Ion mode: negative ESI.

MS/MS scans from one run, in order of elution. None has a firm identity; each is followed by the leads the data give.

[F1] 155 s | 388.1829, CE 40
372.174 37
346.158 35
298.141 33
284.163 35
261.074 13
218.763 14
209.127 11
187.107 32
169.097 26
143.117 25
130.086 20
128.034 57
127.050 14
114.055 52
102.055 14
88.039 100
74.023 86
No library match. No formula scored well. By mass alone: 128.034 C5H6NO3-, 114.055 C5H8NO2-, 102.055 C4H8NO2-, 88.039 C3H6NO2-, 74.023 C2H4NO2-. Possible markers: 74.023 (glycinate).

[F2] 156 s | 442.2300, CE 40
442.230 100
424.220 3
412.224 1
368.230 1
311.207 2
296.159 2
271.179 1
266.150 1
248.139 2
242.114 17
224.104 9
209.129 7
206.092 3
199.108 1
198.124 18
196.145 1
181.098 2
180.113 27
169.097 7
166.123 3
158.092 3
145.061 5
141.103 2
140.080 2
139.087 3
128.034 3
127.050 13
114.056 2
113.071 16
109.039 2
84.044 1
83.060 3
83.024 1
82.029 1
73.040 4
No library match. Candidate ion formulas, none certain: C19H32N5O7- (score 0.26, explains 97%). By mass alone: 128.034 C5H6NO3-, 114.056 C5H8NO2-, 113.071 C5H9N2O-, 73.040 C2H5N2O-.

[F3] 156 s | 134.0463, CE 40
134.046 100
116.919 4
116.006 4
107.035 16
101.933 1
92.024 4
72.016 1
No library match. Candidate ion formulas, none certain: C4H8NO4- (score 0.21, explains 34%). Neutral losses: HCN to 107.035.

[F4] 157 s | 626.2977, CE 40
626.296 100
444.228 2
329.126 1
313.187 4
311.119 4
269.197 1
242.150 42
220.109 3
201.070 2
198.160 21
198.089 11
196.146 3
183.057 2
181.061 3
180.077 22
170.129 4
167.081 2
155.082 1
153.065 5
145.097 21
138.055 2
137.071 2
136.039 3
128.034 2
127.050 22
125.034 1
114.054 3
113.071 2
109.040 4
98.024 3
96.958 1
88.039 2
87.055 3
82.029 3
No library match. No formula scored well. By mass alone: 87.055 C3H7N2O-, 82.029 C4H4NO-.

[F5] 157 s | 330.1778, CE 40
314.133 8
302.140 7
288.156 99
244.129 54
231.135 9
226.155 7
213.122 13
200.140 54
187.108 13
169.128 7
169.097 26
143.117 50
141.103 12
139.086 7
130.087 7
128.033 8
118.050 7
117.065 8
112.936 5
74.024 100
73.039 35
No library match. Candidate ion formulas, none certain: C13H24N5O5- (score 0.18, explains 91%). By mass alone: 141.103 C7H13N2O-, 118.050 C4H8NO3-, 117.065 C4H9N2O2-, 74.024 C2H4NO2-, 73.039 C2H5N2O-. Possible markers: 74.024 (glycinate).

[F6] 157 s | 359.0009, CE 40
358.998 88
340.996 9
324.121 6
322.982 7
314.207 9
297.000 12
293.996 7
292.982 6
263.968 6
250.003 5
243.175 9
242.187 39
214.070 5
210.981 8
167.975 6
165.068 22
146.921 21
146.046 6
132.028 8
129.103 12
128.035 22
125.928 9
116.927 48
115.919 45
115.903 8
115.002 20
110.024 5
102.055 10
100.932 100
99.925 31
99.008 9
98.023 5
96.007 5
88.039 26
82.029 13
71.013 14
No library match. No formula scored well. By mass alone: 115.002 C4H3O4-, 110.024 C5H4NO2-, 102.055 C4H8NO2-, 99.008 C4H3O3-, 88.039 C3H6NO2-, 71.013 C3H3O2-.

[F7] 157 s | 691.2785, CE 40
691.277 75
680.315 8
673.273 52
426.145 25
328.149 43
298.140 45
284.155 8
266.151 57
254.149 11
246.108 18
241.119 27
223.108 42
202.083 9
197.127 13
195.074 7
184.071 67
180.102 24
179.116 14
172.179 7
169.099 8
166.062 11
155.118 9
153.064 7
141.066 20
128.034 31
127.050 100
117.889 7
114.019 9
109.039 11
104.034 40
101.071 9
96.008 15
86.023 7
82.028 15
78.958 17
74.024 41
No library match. No formula scored well. By mass alone: 172.179 C9H22N3-, 128.034 C5H6NO3-, 114.019 C4H4NO3-, 104.034 C3H6NO3-, 101.071 C4H9N2O-, 86.023 C3H4NO2-, 74.024 C2H4NO2-. Possible markers: 74.024 (glycinate).

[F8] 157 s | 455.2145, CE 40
227.103 100 C10H15N2O4-
183.113 40 C9H15N2O2-
127.086 7 C6H11N2O-
82.029 8 C4H4NO-
Ion formula probably C20H31N4O8-.
